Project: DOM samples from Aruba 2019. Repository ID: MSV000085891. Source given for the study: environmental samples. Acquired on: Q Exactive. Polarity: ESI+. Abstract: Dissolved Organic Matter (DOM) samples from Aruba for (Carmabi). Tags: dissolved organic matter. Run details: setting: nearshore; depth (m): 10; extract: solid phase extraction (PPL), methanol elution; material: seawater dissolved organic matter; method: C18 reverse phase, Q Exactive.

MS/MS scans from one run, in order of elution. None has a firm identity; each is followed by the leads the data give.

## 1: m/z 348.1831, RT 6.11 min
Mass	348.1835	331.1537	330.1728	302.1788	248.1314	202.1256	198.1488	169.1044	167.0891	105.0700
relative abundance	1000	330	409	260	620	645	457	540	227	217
Likely formula C16H29NO5S ([M+H]+, ion C16H30NO5S+). Confidence 0.81.
Annotated peaks: 348.1835 C16H30NO5S+ precursor; 330.1728 C16H28NO4S+ (H2O lost); 302.1788 C15H28NO3S+ (CH2O2 lost); 248.1314 C11H22NO3S+; 202.1256 C10H20NOS+; 198.1488 C11H20NO2+; 169.1044 C10H17S+; 167.0891 C10H15S+; 105.0700 C8H9+

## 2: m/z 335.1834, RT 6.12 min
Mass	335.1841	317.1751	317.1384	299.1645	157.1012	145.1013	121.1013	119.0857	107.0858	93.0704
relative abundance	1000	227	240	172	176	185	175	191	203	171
Composition C19H27O5+; not identified further. Confidence 1.00.
Annotated peaks: 335.1841 C19H27O5+ precursor; 317.1751 C19H25O4+ (H2O lost); 299.1645 C19H23O3+ (2 H2O lost); 157.1012 C12H13+; 145.1013 C11H13+; 121.1013 C9H13+; 119.0857 C9H11+; 107.0858 C8H11+; 93.0704 C7H9+

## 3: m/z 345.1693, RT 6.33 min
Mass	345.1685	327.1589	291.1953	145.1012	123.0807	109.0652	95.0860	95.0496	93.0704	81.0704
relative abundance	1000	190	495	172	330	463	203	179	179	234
Composition C20H25O5+; not identified further. Confidence 0.99.
Annotated peaks: 345.1685 C20H25O5+ precursor; 327.1589 C20H23O4+ (H2O lost); 145.1012 C11H13+; 123.0807 C8H11O+; 109.0652 C7H9O+; 95.0860 C7H11+; 95.0496 C6H7O+; 93.0704 C7H9+; 81.0704 C6H9+

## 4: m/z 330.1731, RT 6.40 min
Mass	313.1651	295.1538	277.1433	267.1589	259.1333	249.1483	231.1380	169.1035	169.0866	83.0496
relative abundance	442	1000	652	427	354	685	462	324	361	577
Low-mass fragments fit 83.0496 C5H7O+.

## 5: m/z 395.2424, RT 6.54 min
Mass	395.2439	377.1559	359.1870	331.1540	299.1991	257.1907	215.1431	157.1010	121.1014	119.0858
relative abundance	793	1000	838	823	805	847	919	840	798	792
Best ion formula, uncertain: C22H35O6+. Confidence 0.84.
Annotated peaks: 395.2439 C22H35O6+ precursor; 257.1907 C18H25O+; 215.1431 C15H19O+; 157.1010 C12H13+; 121.1014 C9H13+; 119.0858 C9H11+

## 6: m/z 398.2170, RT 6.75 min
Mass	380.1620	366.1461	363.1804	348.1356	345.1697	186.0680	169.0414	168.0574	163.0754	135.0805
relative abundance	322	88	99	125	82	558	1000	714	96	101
Likely formula C20H28O7 ([M+NH4]+, ion C20H32NO7+). Much of the strong signal is not assigned to this ion.

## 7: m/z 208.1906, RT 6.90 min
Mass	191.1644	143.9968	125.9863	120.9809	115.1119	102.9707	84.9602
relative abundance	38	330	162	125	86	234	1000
Best ion formula, uncertain: C10H26NO3+. Another ion of the same compound would help confirm this. Much of the strong signal is not assigned to this ion.

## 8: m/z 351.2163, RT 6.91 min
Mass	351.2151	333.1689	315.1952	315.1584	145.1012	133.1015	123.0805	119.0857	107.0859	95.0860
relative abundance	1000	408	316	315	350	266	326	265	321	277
Likely formula C20H30O5 ([M+H]+, ion C20H31O5+). Confidence 0.73.
Annotated peaks: 351.2151 C20H31O5+ precursor; 315.1952 C20H27O3+ (2 H2O lost); 145.1012 C11H13+; 133.1015 C10H13+; 123.0805 C8H11O+; 119.0857 C9H11+; 107.0859 C8H11+; 95.0860 C7H11+

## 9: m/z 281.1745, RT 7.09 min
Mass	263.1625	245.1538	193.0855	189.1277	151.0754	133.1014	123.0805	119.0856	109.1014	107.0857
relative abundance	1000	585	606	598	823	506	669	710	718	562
Composition C16H25O4+; not identified further. Confidence 1.00.
Annotated peaks: 245.1538 C16H21O2+ (2 H2O lost); 193.0855 C11H13O3+ (C5H12O lost); 189.1277 C13H17O+ (C3H8O3 lost); 151.0754 C9H11O2+; 133.1014 C10H13+; 123.0805 C8H11O+; 119.0856 C9H11+; 109.1014 C8H13+; 107.0857 C8H11+

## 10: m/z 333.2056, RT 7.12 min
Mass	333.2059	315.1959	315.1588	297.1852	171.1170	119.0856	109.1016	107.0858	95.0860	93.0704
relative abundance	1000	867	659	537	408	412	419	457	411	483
Likely formula C20H28O4 ([M+H]+, ion C20H29O4+). Confidence 0.84.
Annotated peaks: 333.2059 C20H29O4+ precursor; 315.1959 C20H27O3+ (H2O lost); 297.1852 C20H25O2+ (2 H2O lost); 171.1170 C13H15+; 119.0856 C9H11+; 109.1016 C8H13+; 107.0858 C8H11+; 95.0860 C7H11+; 93.0704 C7H9+

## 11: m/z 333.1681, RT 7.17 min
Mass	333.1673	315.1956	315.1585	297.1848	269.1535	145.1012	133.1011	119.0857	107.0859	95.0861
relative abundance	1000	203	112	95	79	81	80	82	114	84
Losses from the precursor: H2O to 315.1585, CH2O2 + H2O to 269.1535. Low-mass fragments fit 145.1012 C11H13+, 133.1011 C10H13+, 119.0857 C9H11+, 107.0859 C8H11+, 95.0861 C7H11+.

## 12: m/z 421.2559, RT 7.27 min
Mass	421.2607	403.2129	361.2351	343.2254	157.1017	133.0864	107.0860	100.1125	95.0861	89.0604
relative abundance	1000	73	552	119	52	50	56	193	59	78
Losses from the precursor: C2H4O2 to 361.2351. Low-mass fragments fit 157.1017 C12H13+, 133.0864 C6H13O3+, 107.0860 C8H11+, 100.1125 C6H14N+, 95.0861 C7H11+.

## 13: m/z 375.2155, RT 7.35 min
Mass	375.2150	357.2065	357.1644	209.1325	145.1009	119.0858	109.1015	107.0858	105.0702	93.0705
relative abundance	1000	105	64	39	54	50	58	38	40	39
Best ion formula, uncertain: C22H31O5+. Confidence 0.62.
Annotated peaks: 375.2150 C22H31O5+ precursor; 357.2065 C22H29O4+ (H2O lost); 209.1325 C16H17+; 145.1009 C11H13+; 119.0858 C9H11+; 109.1015 C8H13+; 107.0858 C8H11+; 105.0702 C8H9+; 93.0705 C7H9+

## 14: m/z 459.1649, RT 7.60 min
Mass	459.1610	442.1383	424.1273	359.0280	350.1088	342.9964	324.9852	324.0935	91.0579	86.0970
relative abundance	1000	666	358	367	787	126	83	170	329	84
Losses from the precursor: NH3 to 442.1383. Low-mass fragments fit 86.0970 C5H12N+.

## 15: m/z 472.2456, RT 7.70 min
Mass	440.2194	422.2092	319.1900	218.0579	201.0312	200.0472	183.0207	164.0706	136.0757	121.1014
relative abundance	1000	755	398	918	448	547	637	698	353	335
Losses from the precursor: CH4O to 440.2194. Candidate ion formulas, none certain: C23H39NO7P+ (score 0.73, explains 96%). Top candidate: [M+H]+ of C23H38NO7P. Assuming C23H39NO7P+: assigned ions: 440.2194 C22H35NO6P+, 422.2092 C22H33NO5P+, 319.1900 C19H27O4+, 218.0579 C8H13NO4P+, 201.0312 C8H10O4P+, 200.0472 C8H11NO3P+, 183.0207 C8H8O3P+, 164.0706 C9H10NO2+, 136.0757 C8H10NO+, 121.1014 C9H13+.
